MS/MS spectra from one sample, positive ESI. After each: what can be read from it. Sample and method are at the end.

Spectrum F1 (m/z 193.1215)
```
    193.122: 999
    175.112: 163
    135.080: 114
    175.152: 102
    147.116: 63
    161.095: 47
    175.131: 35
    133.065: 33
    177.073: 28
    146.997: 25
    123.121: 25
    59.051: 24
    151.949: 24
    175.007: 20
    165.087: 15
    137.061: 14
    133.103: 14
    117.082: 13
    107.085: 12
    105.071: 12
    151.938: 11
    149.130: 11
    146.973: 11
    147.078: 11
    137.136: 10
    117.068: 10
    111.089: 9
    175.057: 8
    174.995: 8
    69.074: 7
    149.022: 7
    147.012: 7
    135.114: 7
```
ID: Ion formula C12H17O2+; adduct and structure open. It comes off at 20.8 min.

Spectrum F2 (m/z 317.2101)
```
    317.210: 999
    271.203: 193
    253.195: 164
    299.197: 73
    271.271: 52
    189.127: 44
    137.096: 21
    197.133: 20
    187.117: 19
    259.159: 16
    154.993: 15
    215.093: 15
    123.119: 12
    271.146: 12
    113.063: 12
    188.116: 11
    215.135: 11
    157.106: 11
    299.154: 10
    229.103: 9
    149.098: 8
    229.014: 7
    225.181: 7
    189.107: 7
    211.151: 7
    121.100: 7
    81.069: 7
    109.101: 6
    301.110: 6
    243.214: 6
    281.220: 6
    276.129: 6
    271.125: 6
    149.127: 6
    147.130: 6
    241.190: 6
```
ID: C20H29O3+; most likely C20H28O3 as [M+H]+. No structure assigned. It comes off at 20.8 min.

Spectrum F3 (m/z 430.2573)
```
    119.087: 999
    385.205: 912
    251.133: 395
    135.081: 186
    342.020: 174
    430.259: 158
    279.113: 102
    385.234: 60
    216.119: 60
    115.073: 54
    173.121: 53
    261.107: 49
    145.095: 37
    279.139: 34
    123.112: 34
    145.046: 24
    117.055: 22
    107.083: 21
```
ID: Ion formula C18H41NO8P+; adduct and structure open. This ion alone may not settle the call. It comes off at 21.0 min.

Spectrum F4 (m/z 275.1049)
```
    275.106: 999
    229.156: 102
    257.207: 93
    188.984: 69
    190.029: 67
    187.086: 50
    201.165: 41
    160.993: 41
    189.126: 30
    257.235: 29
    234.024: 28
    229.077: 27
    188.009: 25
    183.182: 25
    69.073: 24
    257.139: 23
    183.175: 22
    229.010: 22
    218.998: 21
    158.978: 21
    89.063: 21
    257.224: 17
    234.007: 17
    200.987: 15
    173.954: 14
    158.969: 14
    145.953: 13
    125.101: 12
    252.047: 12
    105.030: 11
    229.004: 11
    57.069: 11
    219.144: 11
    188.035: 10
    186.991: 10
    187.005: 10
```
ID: Ion formula C17H16NaO2+; adduct and structure open. This ion alone may not settle the call. It comes off at 20.8 min.

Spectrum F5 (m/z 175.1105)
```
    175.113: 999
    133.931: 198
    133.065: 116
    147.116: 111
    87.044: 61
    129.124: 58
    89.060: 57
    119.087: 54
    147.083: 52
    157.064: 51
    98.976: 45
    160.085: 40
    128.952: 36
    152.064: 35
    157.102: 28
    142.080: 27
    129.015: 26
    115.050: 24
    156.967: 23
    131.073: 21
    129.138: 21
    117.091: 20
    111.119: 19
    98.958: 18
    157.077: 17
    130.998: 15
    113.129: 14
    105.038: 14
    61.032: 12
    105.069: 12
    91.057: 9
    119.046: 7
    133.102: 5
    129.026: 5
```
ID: Tentative composition C12H15O+. This ion alone may not settle the call. It comes off at 20.8 min.

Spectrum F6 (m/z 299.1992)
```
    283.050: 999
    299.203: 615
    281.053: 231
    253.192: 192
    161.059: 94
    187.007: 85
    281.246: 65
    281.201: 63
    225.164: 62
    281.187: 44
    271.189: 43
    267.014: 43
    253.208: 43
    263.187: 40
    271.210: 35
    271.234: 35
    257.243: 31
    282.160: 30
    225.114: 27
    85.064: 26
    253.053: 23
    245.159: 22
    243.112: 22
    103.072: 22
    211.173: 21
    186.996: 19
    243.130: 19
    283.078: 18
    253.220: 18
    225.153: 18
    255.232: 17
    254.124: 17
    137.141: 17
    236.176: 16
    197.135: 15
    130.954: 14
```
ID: Tentative composition C20H27O2+. This ion alone may not settle the call. Some main peaks are unassigned, so the spectrum may be mixed. It comes off at 20.9 min.

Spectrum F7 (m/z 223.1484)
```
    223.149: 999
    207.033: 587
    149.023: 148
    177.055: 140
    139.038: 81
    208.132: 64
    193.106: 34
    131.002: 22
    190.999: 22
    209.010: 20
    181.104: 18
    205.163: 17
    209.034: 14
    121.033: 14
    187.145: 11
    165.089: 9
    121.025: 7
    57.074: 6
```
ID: Reads as siloxane background ion. It comes off at 21.0 min.

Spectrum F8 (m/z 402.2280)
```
    119.086: 999 C9H11+
    251.130: 663 C14H19O4+ (loss of C9H13NO)
    385.202: 495 C23H29O5+ (loss of NH3)
    135.080: 283 C9H11O+
    356.216: 184
    385.231: 120
    117.053: 70
    374.165: 63
    107.085: 50 C8H11+
    402.227: 24 C23H32NO5+ (precursor)
    385.178: 24
    133.069: 19
    119.107: 18
    321.100: 15
```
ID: C23H32NO5+; most likely C23H28O5 as [M+NH4]+. No structure assigned. It comes off at 21.0 min.

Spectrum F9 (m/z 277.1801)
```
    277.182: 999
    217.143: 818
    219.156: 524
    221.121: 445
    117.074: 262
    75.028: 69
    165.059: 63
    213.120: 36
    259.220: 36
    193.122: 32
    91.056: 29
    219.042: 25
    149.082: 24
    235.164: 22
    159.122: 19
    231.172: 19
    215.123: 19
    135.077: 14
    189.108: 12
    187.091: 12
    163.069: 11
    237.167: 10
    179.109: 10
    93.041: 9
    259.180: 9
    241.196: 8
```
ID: Ion formula C17H25O3+; adduct and structure open. This ion alone may not settle the call. Some main peaks are unassigned, so the spectrum may be mixed. It comes off at 21.0 min.

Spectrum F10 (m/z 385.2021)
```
    119.086: 999 C9H11+
    135.081: 130 C9H11O+
    281.059: 99
    297.095: 68
    251.123: 52
    293.202: 45
    147.063: 40
    133.067: 38
    207.033: 38
    339.212: 36
    295.106: 34
    157.108: 33
    251.141: 31
    221.085: 29
    207.052: 28
    157.090: 25
    281.044: 22
    123.119: 22
    121.097: 22
    173.091: 17
    376.073: 13
    339.189: 12
```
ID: Tentative composition C23H29O5+. This ion alone may not settle the call. It comes off at 21.0 min.

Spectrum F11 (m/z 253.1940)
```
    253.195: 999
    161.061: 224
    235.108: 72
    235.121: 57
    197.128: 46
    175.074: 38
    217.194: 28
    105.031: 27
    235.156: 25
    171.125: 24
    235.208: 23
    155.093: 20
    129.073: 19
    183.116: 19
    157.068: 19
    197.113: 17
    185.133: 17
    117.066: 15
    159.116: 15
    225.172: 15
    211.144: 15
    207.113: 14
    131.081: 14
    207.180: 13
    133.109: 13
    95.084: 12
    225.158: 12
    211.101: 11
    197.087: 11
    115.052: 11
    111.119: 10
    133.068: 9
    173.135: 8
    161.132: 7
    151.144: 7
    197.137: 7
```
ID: Tentative composition C19H25+. This ion alone may not settle the call. It comes off at 20.9 min.

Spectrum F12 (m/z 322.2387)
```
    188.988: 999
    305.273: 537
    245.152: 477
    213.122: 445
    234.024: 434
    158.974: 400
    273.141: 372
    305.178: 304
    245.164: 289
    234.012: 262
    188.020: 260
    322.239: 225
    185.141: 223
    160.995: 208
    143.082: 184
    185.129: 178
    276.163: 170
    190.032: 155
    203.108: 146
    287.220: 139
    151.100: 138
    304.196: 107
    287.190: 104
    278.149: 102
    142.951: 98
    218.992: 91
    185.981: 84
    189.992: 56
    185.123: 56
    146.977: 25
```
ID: Tentative composition C19H32NO3+. This scan alone may not settle the call. Some main peaks are unassigned, so the spectrum may be mixed. It comes off at 21.0 min.

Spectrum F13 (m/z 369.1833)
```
    313.120: 999 C17H17N2O4+ (loss of C4H8)
    257.057: 187 C13H9N2O4+ (loss of C8H16)
    324.328: 59
    283.120: 48
    83.050: 39
    69.077: 23
    313.175: 22
    281.077: 16
    193.123: 13
    312.137: 11
    295.126: 11
```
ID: Tentative composition C21H25N2O4+. It comes off at 20.8 min.

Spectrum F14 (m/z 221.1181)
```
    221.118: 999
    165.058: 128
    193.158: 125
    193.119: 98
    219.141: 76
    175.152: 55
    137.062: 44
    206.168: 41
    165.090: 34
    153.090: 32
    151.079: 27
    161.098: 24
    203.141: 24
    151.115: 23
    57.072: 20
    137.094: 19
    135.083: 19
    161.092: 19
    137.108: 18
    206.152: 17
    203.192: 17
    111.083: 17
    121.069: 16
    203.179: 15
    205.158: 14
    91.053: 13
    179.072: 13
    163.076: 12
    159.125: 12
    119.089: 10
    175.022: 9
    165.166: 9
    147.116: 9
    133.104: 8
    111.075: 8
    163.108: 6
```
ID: Ion formula C13H17O3+; adduct and structure open. This scan alone may not settle the call. It comes off at 21.0 min.

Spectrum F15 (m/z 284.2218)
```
    249.187: 999 C16H25O2+ (loss of H2O + NH3)
    161.095: 180
    177.131: 118
    176.120: 78
    118.083: 29
    193.116: 25
    177.118: 22
    249.214: 19
    176.105: 12
```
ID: C16H30NO3+; most likely C16H26O3 as [M+NH4]+. No structure assigned. It comes off at 20.8 min.

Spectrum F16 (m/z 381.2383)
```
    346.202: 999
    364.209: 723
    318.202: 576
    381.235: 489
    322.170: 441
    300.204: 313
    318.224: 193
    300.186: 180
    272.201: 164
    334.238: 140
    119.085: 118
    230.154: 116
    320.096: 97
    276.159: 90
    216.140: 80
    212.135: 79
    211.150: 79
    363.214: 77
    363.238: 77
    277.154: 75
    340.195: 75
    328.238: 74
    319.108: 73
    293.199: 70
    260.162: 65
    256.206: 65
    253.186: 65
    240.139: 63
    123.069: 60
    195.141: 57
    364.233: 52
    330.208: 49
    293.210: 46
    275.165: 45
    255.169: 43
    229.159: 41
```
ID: Tentative composition C20H33N2O5+. It comes off at 21.0 min.

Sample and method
Instrument: TripleTOF 5600
Method: TripleTOF 5600+ positive, Phenyl-Hexyl nanoLC
Run type: pooled QC
Study: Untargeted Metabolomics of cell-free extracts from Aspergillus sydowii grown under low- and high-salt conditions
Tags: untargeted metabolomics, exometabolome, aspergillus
